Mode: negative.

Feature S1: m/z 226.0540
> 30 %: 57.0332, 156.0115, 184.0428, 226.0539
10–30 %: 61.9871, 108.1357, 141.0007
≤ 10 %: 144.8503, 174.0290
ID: Ion formula probably C10H12NO3S-. A better scan would help confirm this. Elutes at 363 s. Energy setting: 40.

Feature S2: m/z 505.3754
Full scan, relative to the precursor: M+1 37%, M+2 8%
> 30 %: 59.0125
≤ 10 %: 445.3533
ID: Candidate ion formulas, none certain: C28H49N4O4-, score 0.14. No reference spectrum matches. Elutes at 330 s. Energy setting: 40.

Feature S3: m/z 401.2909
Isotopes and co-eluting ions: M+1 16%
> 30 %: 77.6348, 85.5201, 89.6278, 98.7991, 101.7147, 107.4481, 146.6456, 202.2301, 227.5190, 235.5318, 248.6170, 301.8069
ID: Ion formula probably C22H41O6-. A better scan would help confirm this. Much of the strong signal is not assigned to this ion. Elutes at 365 s. Energy setting: 40.

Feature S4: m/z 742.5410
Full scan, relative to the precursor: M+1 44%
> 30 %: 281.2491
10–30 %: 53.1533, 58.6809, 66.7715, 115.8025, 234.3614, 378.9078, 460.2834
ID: Ion formula probably C41H77NO8P-. Class: Glycerophospholipids. Elutes at 364 s. Energy setting: 40.
Peak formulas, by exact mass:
- 460.2834: C23H43NO6P-
- 281.2491: C18H33O2-

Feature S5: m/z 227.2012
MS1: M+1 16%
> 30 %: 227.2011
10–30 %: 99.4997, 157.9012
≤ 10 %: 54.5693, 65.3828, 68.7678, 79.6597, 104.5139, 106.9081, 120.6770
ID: Composition C14H27O2-; not identified further. Possibly formed in the source. Elutes at 362 s. Energy setting: 40.

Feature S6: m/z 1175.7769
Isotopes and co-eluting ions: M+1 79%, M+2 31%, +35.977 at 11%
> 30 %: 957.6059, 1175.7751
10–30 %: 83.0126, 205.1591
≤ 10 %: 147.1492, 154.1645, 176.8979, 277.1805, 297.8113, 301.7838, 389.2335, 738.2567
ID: Composition C73H107O12-; not identified further. Elutes at 346 s. Energy setting: 40.

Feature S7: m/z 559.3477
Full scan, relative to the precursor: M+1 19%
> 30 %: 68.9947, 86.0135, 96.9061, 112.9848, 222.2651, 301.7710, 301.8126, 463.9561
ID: Ion formula probably C27H52NaO10-. This ion alone may not settle the call. Much of the strong signal is not assigned to this ion. Elutes at 329 s. Energy setting: 40.

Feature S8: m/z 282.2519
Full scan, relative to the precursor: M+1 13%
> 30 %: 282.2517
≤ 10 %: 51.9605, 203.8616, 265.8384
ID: Ion formula probably C18H33O2-. The selected precursor is its M+1 isotope peak. Elutes at 356 s. Energy setting: 40.

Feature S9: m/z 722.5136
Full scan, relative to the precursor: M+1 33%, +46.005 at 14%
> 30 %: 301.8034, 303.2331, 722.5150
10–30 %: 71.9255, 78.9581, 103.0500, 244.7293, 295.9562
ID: Ion formula probably C41H73NO7P-. Elutes at 342 s. Energy setting: 40.

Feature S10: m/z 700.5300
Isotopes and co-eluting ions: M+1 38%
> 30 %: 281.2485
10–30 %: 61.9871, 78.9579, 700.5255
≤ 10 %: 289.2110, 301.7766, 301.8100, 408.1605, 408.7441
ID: Composition C39H75NO7P-; not identified further. A better scan would help confirm this. Elutes at 379 s. Energy setting: 40.
Peak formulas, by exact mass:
- 700.5255: precursor
- 281.2485: C18H33O2-

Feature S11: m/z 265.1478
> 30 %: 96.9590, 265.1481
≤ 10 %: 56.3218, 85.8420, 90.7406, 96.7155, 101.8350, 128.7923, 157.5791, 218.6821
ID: Ion formula probably C12H25O4S-. A better scan would help confirm this. Elutes at 368 s. Energy setting: 40.

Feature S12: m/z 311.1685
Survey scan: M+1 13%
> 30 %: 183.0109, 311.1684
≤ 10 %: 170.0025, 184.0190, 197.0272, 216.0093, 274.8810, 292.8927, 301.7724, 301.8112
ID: Ion formula probably C17H27O3S-. A better scan would help confirm this. Elutes at 356 s. Energy setting: 40.

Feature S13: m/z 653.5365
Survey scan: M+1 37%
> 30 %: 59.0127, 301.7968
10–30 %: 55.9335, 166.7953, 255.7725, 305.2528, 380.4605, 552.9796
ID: Ion formula probably C39H73O7-. Much of the strong signal is not assigned to this ion. Elutes at 322 s. Energy setting: 40.

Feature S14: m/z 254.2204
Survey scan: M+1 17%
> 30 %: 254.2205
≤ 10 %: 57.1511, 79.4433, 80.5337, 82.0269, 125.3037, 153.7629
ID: Ion formula probably C16H29O2-. The selected precursor is its M+1 isotope peak. Elutes at 368 s. Energy setting: 40.

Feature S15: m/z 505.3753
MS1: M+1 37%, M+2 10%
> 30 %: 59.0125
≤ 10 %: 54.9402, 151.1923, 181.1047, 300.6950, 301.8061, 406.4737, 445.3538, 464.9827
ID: Candidate ion formulas, none certain: C28H49N4O4-, score 0.17. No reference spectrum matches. Elutes at 378 s. Energy setting: 40.

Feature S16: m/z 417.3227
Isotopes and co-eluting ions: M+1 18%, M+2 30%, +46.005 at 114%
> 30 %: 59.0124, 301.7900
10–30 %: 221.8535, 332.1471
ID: Ion formula probably C23H45O6-. This ion alone may not settle the call. Elutes at 361 s. Energy setting: 40.

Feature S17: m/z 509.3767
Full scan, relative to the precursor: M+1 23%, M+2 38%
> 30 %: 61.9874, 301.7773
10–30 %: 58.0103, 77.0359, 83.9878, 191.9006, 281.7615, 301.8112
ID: Composition C31H54ClO3-; not identified further. This ion alone may not settle the call. Much of the strong signal is not assigned to this ion. Elutes at 346 s. Energy setting: 40.

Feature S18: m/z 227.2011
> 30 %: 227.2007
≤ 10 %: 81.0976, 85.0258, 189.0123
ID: Composition C14H27O2-; not identified further. Possibly formed in the source. Elutes at 339 s. Energy setting: 40.

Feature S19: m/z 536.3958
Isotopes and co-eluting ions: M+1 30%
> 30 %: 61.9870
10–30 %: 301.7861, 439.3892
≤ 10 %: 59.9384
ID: Ion formula probably C31H54NO6-. Elutes at 350 s. Energy setting: 40.

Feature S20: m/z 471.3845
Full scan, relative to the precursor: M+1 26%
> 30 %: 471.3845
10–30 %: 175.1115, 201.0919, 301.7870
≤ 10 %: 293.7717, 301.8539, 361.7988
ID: Ion formula probably C31H51O3-. Elutes at 366 s. Energy setting: 40.

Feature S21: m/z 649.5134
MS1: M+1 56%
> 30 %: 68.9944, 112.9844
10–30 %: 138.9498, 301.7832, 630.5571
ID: Likely inorganic or metal-containing ion. Elutes at 368 s. Energy setting: 40.

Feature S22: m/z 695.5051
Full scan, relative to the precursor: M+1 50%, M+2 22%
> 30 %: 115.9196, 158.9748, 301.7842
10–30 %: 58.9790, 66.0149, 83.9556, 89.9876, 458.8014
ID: Likely inorganic or metal-containing ion. Elutes at 368 s. Energy setting: 40.

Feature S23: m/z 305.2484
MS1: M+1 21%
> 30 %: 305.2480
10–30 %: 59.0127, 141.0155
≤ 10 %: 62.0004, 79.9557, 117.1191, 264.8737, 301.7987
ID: Ion formula probably C20H33O2-. Possibly formed in the source. Elutes at 323 s. Energy setting: 40.

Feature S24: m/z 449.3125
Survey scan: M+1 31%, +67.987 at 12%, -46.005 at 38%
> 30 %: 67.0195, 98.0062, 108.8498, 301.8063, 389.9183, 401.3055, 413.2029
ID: Ion formula probably C23H45O8-. Possibly formed in the source. Much of the strong signal is not assigned to this ion. Elutes at 353 s. Energy setting: 40.

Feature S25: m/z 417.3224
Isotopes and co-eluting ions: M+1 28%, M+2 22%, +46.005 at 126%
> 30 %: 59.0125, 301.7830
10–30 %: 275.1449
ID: Ion formula probably C23H45O6-. This ion alone may not settle the call. Elutes at 324 s. Energy setting: 40.

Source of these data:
MS platform: Thermo Q Exactive HF hybrid Orbitrap
Study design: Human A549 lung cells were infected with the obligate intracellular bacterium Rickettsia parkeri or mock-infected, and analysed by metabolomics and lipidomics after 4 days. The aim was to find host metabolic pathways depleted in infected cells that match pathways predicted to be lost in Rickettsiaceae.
Run type: blank
Title: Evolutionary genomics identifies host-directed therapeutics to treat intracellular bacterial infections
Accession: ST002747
